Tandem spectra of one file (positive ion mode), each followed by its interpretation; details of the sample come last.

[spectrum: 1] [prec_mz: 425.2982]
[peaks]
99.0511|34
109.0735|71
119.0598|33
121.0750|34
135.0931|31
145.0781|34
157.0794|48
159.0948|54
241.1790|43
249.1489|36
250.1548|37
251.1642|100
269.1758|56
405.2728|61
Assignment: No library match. No formula scored well. Fragments with one fitting formula: 119.0598 C7H7N2+. Retention time: 272 s.

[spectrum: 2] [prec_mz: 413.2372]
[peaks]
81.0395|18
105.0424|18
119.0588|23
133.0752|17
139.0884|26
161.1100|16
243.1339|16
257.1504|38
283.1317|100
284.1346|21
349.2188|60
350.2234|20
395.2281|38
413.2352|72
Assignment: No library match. No formula scored well. Neutral losses: CH2O2 + H2O to 349.2188. Fragments with one fitting formula: 133.0752 C8H9N2+. Retention time: 282 s.

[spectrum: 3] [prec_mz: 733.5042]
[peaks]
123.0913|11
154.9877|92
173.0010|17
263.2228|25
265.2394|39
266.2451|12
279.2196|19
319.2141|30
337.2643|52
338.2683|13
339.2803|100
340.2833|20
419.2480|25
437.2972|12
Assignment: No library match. No formula scored well. Fragments with one fitting formula: 123.0913 C7H11N2+. Retention time: 323 s.

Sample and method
Source: Agaricus californicus
Mass spectrometer: impact HD
This injection: extract: methanol; material: mushroom fruiting body tissue; setting: wild collected, mushroom festival, rural
Dataset: Mount Pisgah Mushrooms 2019 Samples
Keywords: Mushrooms, Mount Pisgah
